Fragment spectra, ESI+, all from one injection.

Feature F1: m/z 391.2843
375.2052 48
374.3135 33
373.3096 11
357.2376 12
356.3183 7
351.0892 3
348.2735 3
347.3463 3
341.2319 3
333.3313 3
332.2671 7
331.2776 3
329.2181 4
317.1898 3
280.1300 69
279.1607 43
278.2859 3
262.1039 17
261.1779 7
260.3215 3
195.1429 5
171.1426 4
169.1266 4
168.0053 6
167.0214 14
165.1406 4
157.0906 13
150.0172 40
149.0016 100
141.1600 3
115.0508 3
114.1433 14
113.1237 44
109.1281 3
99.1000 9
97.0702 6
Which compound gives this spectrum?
The ion is C24H39O4+. A better scan would help confirm this. Some main peaks are unassigned, so the spectrum may be mixed. It comes off at 785 s.

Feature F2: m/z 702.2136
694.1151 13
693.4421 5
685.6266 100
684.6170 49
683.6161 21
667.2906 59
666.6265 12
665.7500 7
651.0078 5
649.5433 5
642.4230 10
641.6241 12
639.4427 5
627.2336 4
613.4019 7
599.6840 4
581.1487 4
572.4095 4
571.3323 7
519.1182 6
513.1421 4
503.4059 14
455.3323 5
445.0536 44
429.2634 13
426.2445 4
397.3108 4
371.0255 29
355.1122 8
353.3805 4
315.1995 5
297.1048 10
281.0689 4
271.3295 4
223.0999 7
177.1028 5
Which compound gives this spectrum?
Likely siloxane background ion. A better scan would help confirm this. Estimated probability 0.93. It comes off at 722 s.

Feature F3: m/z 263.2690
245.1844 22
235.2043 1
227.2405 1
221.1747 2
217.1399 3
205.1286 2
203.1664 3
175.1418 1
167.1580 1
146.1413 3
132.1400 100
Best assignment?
Tentative composition C14H35N2O2+. A better scan would help confirm this. Some main peaks are unassigned, so the spectrum may be mixed. It comes off at 779 s.

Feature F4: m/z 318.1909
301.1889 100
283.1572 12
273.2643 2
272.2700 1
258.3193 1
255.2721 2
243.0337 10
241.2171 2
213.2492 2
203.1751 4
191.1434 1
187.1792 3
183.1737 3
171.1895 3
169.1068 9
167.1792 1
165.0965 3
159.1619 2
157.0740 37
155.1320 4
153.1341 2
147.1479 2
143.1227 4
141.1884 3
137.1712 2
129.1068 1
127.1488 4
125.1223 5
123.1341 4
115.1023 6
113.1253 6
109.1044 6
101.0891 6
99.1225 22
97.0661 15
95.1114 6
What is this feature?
The ion is C15H28NO6+. A better scan would help confirm this. Estimated probability 0.97. It comes off at 752 s.

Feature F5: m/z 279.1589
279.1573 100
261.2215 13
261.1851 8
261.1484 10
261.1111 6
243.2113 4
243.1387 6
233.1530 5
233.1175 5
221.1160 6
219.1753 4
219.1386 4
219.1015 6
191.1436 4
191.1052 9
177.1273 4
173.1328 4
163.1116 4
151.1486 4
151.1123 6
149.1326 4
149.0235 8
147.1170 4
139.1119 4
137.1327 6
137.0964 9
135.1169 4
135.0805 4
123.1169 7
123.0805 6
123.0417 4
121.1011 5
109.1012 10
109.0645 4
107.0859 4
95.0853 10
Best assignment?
Neutral losses: H2O to 261.1484, 2 H2O to 243.1387, CH2O2 to 233.1530, C2H6O to 233.1175. The ion is C16H23O4+. A better scan would help confirm this. Estimated probability 0.98. It comes off at 719 s.
Possible structures for C16H22O4 [M+H]+ (probability): Dibutyl phthalate, CCCCOC(=O)c1ccccc1C(=O)OCCCC 0.18; Octyl hydrogen phthalate, CCCCCCCCOC(=O)c1ccccc1C(=O)O 0.03; MEHP, CCCCC(CC)COC(=O)c1ccccc1C(=O)O 0.03; other 0.76

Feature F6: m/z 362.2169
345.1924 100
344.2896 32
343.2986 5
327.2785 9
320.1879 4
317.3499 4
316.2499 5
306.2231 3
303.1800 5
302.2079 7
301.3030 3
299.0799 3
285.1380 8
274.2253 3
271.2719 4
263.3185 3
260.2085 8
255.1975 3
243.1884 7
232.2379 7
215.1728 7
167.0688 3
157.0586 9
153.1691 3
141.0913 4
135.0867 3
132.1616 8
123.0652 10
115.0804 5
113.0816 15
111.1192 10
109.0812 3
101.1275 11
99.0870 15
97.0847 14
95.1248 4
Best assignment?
Likely formula C17H28O7 ([M+NH4]+, ion C17H32NO7+). A better scan would help confirm this. Estimated probability 0.75. It comes off at 729 s.

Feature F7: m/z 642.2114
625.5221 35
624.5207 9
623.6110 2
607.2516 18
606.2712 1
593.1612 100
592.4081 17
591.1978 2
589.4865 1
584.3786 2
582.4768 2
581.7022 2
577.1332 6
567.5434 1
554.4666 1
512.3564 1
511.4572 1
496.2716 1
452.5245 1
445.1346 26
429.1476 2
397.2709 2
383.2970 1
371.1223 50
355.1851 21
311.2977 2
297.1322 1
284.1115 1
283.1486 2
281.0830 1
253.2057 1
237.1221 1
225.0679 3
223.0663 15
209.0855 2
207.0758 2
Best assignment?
Likely siloxane background ion. A better scan would help confirm this. Estimated probability 0.93. It comes off at 790 s.

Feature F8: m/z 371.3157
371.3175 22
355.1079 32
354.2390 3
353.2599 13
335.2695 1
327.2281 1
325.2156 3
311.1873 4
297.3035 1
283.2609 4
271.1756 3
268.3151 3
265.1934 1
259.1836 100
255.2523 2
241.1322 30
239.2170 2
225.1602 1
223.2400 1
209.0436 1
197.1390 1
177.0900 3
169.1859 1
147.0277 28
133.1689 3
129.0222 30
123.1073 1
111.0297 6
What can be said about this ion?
Tentative composition C22H43O4+. A better scan would help confirm this. Some main peaks are unassigned, so the spectrum may be mixed. It comes off at 715 s.

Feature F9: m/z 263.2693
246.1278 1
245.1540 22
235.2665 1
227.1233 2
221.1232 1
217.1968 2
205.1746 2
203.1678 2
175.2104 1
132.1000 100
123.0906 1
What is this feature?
Tentative composition C14H35N2O2+. A better scan would help confirm this. Some main peaks are unassigned, so the spectrum may be mixed. It comes off at 743 s.

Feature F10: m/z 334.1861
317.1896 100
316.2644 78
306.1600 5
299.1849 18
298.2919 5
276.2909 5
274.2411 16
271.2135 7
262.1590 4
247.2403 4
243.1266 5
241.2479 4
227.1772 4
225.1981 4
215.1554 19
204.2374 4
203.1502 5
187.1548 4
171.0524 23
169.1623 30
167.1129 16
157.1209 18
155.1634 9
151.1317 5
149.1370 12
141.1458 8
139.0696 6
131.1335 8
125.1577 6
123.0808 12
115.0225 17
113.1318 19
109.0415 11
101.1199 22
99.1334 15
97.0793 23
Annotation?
The ion is C15H28NO7+. A better scan would help confirm this. It comes off at 726 s.

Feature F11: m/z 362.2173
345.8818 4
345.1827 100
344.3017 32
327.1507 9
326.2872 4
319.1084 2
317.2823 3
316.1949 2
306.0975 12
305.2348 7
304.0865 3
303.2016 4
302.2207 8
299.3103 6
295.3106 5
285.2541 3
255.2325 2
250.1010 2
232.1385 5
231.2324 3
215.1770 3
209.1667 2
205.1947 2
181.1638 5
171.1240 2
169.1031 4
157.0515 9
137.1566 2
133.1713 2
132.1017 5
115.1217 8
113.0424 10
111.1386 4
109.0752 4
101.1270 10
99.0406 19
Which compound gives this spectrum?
The ion is C17H32NO7+. A better scan would help confirm this. It comes off at 758 s.

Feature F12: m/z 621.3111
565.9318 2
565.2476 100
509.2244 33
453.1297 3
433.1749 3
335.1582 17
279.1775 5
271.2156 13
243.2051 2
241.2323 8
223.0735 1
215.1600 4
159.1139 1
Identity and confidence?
Neutral losses: C4H8 to 565.2476. Likely formula C33H50O7P2 ([M+H]+, ion C33H51O7P2+). Likely class: Benzene and substituted derivatives. A better scan would help confirm this. Estimated probability 0.89. It comes off at 732 s.
Possible structures for C33H50O7P2 [M+H]+ (probability): CC(C)(C)c1ccc(OP2OCC3(CO2)COP(=O)(Oc2ccc(C(C)(C)C)cc2C(C)(C)C)OC3)c(C(C)(C)C)c1 0.29; CC(C)(C)c1ccc(OP2(=O)OCC3(CO2)COP(=O)(c2ccc(C(C)(C)C)cc2C(C)(C)C)OC3)c(C(C)(C)C)c1 (in silico) 0.03; other 0.68

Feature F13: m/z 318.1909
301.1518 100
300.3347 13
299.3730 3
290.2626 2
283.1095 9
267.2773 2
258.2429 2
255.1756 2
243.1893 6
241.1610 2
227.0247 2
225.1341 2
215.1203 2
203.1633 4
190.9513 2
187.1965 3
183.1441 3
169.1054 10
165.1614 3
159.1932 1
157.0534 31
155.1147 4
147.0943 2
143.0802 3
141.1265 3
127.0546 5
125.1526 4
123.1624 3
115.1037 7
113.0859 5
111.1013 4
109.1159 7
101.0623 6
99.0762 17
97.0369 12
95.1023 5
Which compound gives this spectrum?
The ion is C15H28NO6+. A better scan would help confirm this. It comes off at 721 s.

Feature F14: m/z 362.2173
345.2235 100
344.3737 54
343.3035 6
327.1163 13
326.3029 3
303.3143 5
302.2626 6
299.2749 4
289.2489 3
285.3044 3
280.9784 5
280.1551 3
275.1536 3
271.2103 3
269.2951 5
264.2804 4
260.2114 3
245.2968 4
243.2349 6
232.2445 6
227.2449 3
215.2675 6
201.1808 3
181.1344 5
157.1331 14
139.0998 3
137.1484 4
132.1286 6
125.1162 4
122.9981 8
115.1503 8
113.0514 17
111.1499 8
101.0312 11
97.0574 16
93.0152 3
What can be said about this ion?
The ion is C17H32NO7+. A better scan would help confirm this. It comes off at 797 s.

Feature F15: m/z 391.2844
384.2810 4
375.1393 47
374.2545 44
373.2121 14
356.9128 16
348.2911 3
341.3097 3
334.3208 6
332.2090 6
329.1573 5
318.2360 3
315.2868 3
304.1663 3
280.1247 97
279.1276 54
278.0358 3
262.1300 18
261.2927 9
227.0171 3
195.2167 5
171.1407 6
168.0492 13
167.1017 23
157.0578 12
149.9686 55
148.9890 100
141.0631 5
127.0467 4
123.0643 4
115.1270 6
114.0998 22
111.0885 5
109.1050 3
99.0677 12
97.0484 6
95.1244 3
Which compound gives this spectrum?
Tentative composition C24H39O4+. A better scan would help confirm this. Some main peaks are unassigned, so the spectrum may be mixed. It comes off at 755 s.

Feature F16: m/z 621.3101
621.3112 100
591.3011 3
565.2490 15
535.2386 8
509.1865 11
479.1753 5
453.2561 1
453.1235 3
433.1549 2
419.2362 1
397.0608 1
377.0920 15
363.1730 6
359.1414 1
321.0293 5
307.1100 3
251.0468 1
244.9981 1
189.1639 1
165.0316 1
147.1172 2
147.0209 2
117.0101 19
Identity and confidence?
Neutral losses: CH2O to 591.3011, C4H8 to 565.2490. Likely formula C33H50O7P2 ([M+H]+, ion C33H51O7P2+). A better scan would help confirm this. Estimated probability 0.87. It comes off at 783 s.
Possible structures for C33H50O7P2 [M+H]+ (probability): CC(C)(C)c1ccc(OP2OCC3(CO2)COP(=O)(Oc2ccc(C(C)(C)C)cc2C(C)(C)C)OC3)c(C(C)(C)C)c1 0.29; CC(C)(C)c1ccc(OP2(=O)OCC3(CO2)COP(=O)(c2ccc(C(C)(C)C)cc2C(C)(C)C)OC3)c(C(C)(C)C)c1 (in silico) 0.03; other 0.68

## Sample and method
Acquired on: LTQ Velos ETD
Study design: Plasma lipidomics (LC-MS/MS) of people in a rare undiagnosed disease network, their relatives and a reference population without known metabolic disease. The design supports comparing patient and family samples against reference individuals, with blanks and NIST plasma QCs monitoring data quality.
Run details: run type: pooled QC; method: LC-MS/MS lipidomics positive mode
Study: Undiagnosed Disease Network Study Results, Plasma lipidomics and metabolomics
